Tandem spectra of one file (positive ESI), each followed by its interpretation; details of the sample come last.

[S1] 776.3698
{(93.0704 12) <C7H9+>; (121.1013 100) <C9H13+>; (137.0962 10) <C9H13O+>; (149.0961 64) <C10H13O+>; (165.0910 21) <C10H13O2+>; (167.1066 50) <C10H15O2+>; (183.1013 14) <C10H15O3+>; (201.1116 11) <C10H17O4+>; (211.0966 6) <C11H15O4+>; (349.2008 19) <C20H29O5+>}
Interpretation: Ion formula probably C36H58NO17+. Confidence 0.51. It comes off at 6.1 min.

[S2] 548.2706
{(83.0496 15) <C5H7O+>; (85.0651 7) <C5H9O+>; (93.0702 14) <C7H9+>; (105.0700 8) <C8H9+>; (121.0649 36) <C8H9O+>; (149.0601 33) <C9H9O2+>; (177.0545 34) <C10H9O3+>; (194.0806 10) <C10H12NO3+>; (195.0652 100) <C10H11O4+>; (212.0913 7) <C10H14NO4+>}
Interpretation: Ion C25H42NO12+, likely [M+NH4]+ of C25H38O12; structure open. Confidence 0.72. It comes off at 6.2 min.

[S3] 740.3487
{(71.0498 23) <C4H7O+>; (85.0289 50) <C4H5O2+>; (129.0543 23) <C6H9O3+>; (137.0595 67) <C8H9O2+>; (163.0751 43) <C10H11O2+>; (175.0754 100) <C11H11O2+>; (291.1026 11) <C19H15O3+>; (311.1278 35) <C19H19O4+>; (323.1274 54) <C20H19O4+>; (325.1442 17) <C20H21O4+>}
Interpretation: Ion formula probably C36H54NO15+. Confidence 0.65. It comes off at 6.2 min.

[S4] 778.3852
{(81.0704 23) <C6H9+>; (123.1170 100) <C9H15+>; (151.1117 34) <C10H15O+>; (165.0910 35) <C10H13O2+>; (169.1222 63) <C10H17O2+>; (183.1017 16) <C10H15O3+>; (187.1329 24) <C10H19O3+>; (201.1120 47) <C10H17O4+>; (211.0964 18) <C11H15O4+>; (327.1436 78) <C16H23O7+>}
Interpretation: Ion formula probably C36H60NO17+. Confidence 0.65. It comes off at 6.3 min.

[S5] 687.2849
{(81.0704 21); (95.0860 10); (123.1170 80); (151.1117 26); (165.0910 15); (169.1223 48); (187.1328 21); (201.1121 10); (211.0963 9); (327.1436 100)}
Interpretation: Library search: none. Candidate ion formulas, none certain: C32H47O16+ (score 0.83, explains 100%). Top candidate: [M+H]+ of C32H46O16. Under C32H47O16+: main product ions: 327.1436 C16H23O7+, 211.0963 C11H15O4+, 201.1121 C10H17O4+, 187.1328 C10H19O3+, 169.1223 C10H17O2+, 165.0910 C10H13O2+, 151.1117 C10H15O+, 123.1170 C9H15+, 95.0860 C7H11+, 81.0704 C6H9+. It comes off at 6.3 min.

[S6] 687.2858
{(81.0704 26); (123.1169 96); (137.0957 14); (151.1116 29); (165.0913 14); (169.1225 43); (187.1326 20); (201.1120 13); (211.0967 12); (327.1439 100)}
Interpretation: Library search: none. Candidate ion formulas, none certain: C32H47O16+ (score 0.88, explains 91%). Top candidate: [M+H]+ of C32H46O16. Under C32H47O16+: assigned ions: 327.1439 C16H23O7+, 211.0967 C11H15O4+, 201.1120 C10H17O4+, 187.1326 C10H19O3+, 169.1225 C10H17O2+, 165.0913 C10H13O2+, 151.1116 C10H15O+, 137.0957 C9H13O+, 123.1169 C9H15+, 81.0704 C6H9+. It comes off at 6.7 min.

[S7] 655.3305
{(243.0486 3); (319.2232 3); (371.1677 12) <C16H28NaO8+>; (373.1823 12) <C16H30NaO8+>; (425.1416 4) <C18H26NaO10+>; (553.2619 100) <C26H42NaO11+>; (637.5945 3); (655.3286 13) <precursor>}
Interpretation: Ion formula probably C31H52NaO13+. Confidence 0.73. It comes off at 7.5 min.

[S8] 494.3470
{(69.0704 12) <C5H9+>; (82.9342 7); (135.0803 12) <C9H11O+>; (187.0361 16); (209.1170 36) <C12H17O3+>; (288.1957 7) <C18H26NO2+>; (302.2118 17) <C19H28NO2+>; (376.2840 100) <C23H38NO3+>; (453.3317 10); (494.3461 51) <precursor>}
Interpretation: Ion formula probably C28H48NO6+. Confidence 0.73. It comes off at 7.5 min.

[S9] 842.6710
{(60.0452 18) <C2H6NO+>; (245.2271 6) <C18H29+>; (262.2528 32) <C18H32N+>; (263.2362 9) <C18H31O+>; (280.2635 31) <C18H34NO+>; (298.2740 15) <C18H36NO2+>; (424.3788 7) <C26H50NO3+>; (644.5975 21) <C42H78NO3+>; (662.6077 100) <C42H80NO4+>; (680.6185 21) <C42H82NO5+>}
Interpretation: Likely the lipid HexCer 42:2;O4 (C48H91NO10, [M+H]+). Confidence 0.71. It comes off at 7.8 min.

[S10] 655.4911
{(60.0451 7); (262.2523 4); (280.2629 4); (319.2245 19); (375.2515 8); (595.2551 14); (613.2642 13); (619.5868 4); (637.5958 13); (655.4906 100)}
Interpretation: Ion formula probably C39H68NaO6+. It comes off at 7.9 min.

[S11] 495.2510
{(57.0705 6) <C4H9+>; (109.1014 4) <C8H13+>; (135.0804 11) <C9H11O+>; (173.0967 8) <C12H13O+>; (187.0368 19) <C5H12ClO5+>; (188.0395 8); (227.0832 100) <C12H16ClO2+>; (284.2665 8); (359.1433 4); (454.3372 27)}
Interpretation: Ion C27H40ClO6+, likely [M+H]+ of C27H39ClO6; structure open. Class: Benzene and substituted derivatives. This scan alone may not settle the call. Confidence 0.89. It comes off at 8.0 min.
Chance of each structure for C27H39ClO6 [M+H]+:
- CCCCOCCOCC(O)COc1ccc(C(C)(C)c2ccc(OCC(O)CCl)cc2)cc1 (in silico), p=18%
- something else, p=82%

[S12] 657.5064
{(60.0450 1); (82.9366 1); (317.2084 26) <C18H30NaO3+>; (341.3059 1) <C21H41O3+>; (373.2345 14) <C21H34NaO4+>; (497.8070 1); (509.3036 5); (545.8926 1); (595.3804 4); (657.5065 100) <precursor>}
Interpretation: Ion formula probably C39H70NaO6+. It comes off at 8.2 min.

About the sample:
Organism or sample type: Valeriana officinalis
Acquired on: Orbitrap Fusion
Study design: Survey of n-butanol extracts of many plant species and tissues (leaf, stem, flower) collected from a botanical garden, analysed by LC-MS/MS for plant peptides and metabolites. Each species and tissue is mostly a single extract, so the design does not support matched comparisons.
Material: stem
Setting: botanical garden, adult live plants
Dataset: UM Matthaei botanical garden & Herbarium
Tags: Plant peptides
